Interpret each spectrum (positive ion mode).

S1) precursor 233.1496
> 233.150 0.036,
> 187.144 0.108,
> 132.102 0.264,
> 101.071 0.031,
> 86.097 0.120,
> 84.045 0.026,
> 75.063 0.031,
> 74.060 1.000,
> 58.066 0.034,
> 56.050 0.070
Likely formula C10H20N2O4 ([M+H]+, ion C10H21N2O4+). Likely class: Carboxylic acids and derivatives. RT = 407 s.
Possible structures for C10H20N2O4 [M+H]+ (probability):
  Threonylleucine, CC(C)CC(NC(=O)C(N)C(C)O)C(=O)O 30%
  Thr-Ile, CCC(C)C(NC(=O)C(N)C(C)O)C(=O)O 10%
  not listed 60%
Peak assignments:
  m/z 56.050 C3H6N+
  m/z 74.060 C3H8NO+
  m/z 86.097 C5H12N+
  m/z 132.102 C6H14NO2+
  m/z 187.144 C9H19N2O2+ (CH2O2 lost)
  m/z 233.150 precursor

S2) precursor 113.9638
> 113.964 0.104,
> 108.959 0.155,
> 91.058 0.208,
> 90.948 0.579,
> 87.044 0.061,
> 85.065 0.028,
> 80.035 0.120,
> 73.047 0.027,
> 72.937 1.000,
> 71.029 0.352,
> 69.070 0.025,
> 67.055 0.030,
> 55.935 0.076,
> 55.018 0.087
Probably not a sample metabolite as such: iron adduct ion, FeC2H4NO+. RT = 410 s

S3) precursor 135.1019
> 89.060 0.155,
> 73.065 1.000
[M+H]+ of C6H14O3, probably 2-(2-Ethoxyethoxy)ethanol, CCOCCOCCO. Likely class: Organooxygen compounds. RT = 410 s.
Possible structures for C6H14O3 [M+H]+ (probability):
  2-(2-Ethoxyethoxy)ethanol, CCOCCOCCO 74%
  not listed 26%
Peak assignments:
  m/z 73.065 C4H9O+ (piece *CCOCC)
  m/z 89.060 C4H9O2+ (C2H6O lost)

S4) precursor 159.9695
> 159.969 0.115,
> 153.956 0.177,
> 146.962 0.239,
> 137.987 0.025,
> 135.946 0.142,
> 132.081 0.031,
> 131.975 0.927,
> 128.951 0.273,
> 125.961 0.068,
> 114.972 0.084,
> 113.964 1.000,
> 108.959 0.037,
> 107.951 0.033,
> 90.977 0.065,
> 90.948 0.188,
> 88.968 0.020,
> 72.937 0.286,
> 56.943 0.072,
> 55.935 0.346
Likely inorganic or metal-containing ion. RT = 410 s

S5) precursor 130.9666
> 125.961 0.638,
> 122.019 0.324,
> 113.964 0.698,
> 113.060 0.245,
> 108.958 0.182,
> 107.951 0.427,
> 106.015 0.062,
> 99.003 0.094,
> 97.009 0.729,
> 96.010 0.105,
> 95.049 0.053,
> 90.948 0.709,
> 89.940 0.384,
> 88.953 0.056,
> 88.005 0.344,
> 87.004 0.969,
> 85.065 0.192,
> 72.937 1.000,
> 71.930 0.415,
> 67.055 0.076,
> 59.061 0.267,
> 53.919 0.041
Probably not a sample metabolite as such: iron adduct ion, FeC2H5NO2+. RT = 411 s

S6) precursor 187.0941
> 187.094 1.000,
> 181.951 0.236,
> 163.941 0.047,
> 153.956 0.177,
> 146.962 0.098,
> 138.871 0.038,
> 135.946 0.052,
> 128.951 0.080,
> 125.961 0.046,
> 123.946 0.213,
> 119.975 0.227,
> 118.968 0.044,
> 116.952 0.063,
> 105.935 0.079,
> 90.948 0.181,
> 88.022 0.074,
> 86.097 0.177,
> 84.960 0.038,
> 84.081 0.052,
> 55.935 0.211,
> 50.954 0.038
Formula: undetermined. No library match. RT = 412 s

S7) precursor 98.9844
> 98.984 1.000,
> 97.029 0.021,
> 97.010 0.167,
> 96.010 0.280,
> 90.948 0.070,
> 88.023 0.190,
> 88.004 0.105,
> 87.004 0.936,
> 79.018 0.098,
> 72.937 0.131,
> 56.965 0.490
Best ion formula, uncertain: C2H4KO2+. This spectrum alone may not be enough to confirm it. Much of the strong signal is not assigned to this ion. RT = 413 s

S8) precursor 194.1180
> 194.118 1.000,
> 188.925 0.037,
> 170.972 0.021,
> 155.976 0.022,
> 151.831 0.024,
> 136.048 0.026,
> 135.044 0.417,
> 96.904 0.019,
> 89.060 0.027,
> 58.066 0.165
Tentatively (4-carboxyphenyl)methyl-trimethylazanium, C[N+](C)(C)Cc1ccc(C(=O)O)cc1 (C11H16NO2, [M]+). RT = 414 s.
Possible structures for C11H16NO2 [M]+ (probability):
  (4-carboxyphenyl)methyl-trimethylazanium, C[N+](C)(C)Cc1ccc(C(=O)O)cc1 56%
  (3-carboxyphenyl)methyl-trimethylazanium, C[N+](C)(C)Cc1cccc(C(=O)O)c1 6%
  not listed 38%
Peak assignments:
  m/z 58.066 C3H8N+
  m/z 135.044 C8H7O2+ (C3H9N lost)
  m/z 194.118 precursor

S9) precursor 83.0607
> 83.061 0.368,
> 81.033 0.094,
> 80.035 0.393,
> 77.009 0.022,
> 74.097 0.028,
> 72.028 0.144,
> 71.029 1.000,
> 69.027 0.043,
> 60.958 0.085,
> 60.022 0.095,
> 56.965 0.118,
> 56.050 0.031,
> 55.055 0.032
Likely formula C4H6N2 ([M+H]+, ion C4H7N2+). Much of the strong signal is not assigned to this ion. RT = 415 s

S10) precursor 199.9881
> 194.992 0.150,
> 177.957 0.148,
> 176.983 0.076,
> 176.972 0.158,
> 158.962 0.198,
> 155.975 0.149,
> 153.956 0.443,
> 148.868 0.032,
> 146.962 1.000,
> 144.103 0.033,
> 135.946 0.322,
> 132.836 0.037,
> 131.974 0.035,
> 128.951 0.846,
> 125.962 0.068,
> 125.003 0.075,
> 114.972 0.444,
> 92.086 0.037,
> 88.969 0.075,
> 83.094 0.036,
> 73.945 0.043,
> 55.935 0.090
Likely inorganic or metal-containing ion. RT = 418 s

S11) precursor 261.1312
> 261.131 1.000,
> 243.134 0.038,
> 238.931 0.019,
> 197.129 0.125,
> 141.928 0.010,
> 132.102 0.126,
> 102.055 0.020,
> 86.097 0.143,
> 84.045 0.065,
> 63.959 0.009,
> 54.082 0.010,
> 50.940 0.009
Formula: undetermined. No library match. RT = 419 s

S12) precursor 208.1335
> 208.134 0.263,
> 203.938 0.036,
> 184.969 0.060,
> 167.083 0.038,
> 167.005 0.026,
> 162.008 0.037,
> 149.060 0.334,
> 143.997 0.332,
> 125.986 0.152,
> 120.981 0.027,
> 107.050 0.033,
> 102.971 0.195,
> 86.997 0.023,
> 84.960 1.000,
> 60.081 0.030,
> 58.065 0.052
Best ion formula, uncertain: C12H18NO2+. Much of the strong signal is not assigned to this ion. RT = 419 s

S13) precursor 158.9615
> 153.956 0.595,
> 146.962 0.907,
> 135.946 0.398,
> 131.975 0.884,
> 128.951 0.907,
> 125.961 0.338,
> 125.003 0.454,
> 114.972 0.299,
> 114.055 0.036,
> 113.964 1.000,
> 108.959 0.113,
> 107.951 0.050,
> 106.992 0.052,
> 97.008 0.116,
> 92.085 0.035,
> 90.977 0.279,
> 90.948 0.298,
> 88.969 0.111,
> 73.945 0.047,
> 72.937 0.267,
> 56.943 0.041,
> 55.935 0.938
Likely inorganic or metal-containing ion. RT = 420 s

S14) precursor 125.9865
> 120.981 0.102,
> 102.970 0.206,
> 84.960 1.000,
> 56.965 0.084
Probably not a sample metabolite as such: calcium adduct ion, CaC3H4NO2+. RT = 420 s

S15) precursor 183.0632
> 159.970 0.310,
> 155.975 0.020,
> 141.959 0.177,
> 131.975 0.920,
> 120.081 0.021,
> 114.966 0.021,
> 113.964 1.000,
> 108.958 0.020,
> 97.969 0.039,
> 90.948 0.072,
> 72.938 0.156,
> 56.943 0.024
Best ion formula, uncertain: C7H12NaO4+. Much of the strong signal is not assigned to this ion. RT = 422 s

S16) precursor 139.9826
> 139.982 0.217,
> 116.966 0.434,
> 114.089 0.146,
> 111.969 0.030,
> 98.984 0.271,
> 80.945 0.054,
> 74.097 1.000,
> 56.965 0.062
Likely inorganic or metal-containing ion. RT = 423 s

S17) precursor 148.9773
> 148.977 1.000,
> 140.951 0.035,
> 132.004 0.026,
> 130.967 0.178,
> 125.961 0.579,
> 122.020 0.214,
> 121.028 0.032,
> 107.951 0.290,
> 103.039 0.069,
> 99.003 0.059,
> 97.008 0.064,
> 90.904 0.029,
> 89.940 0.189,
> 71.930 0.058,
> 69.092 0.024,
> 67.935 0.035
Likely inorganic or metal-containing ion. RT = 423 s

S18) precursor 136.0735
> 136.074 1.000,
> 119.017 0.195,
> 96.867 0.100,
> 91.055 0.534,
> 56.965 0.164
Best ion formula, uncertain: C6H11NNaO+. Another ion of the same compound would help confirm this. RT = 423 s

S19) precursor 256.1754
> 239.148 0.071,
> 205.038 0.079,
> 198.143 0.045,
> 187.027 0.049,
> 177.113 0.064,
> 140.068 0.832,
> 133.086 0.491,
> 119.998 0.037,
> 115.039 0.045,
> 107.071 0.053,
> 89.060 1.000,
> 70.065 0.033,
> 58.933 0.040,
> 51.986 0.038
[M+NH4]+ of C10H22O6, probably pentaethylene glycol, OCCOCCOCCOCCOCCO. RT = 424 s.
Possible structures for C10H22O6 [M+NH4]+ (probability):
  pentaethylene glycol, OCCOCCOCCOCCOCCO 78%
  not listed 22%
Peak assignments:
  m/z 89.060 C4H9O2+ (piece *CCOCCO)
  m/z 107.071 C4H11O3+ (piece *OCCOCCO)
  m/z 115.039 C5H7O3+
  m/z 133.086 C6H13O3+ (piece *CCOCCOCCO)
  m/z 177.113 C8H17O4+ (piece *CCOCCOCCOCCO)

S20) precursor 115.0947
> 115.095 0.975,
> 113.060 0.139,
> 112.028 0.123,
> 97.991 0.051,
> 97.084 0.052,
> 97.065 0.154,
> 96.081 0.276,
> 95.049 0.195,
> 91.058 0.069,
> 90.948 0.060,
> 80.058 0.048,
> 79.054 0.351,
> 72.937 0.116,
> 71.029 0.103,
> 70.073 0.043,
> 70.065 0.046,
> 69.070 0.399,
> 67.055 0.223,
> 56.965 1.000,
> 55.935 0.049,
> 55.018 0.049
Ion formula C6H12NO+; adduct and structure open. What was isolated is the M+1 isotope of that ion. RT = 424 s

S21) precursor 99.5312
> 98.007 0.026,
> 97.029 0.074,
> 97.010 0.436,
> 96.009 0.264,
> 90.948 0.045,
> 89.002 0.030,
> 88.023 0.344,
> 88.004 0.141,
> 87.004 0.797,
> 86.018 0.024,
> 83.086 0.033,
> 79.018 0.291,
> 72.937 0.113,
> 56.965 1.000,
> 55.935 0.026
Formula: undetermined. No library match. RT = 426 s

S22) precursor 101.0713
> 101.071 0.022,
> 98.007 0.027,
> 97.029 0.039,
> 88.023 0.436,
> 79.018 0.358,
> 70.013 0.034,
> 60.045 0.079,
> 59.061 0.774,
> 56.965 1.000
Best ion formula, uncertain: C4H9N2O+. This spectrum alone may not be enough to confirm it. Much of the strong signal is not assigned to this ion. RT = 427 s

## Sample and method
Sample metadata: run type: pooled QC; method: positive mode, data-dependent MS2, Q Exactive
Project: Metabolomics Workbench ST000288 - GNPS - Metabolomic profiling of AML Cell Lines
Tags: Metabolomics Workbench, ST000288, In vitro study
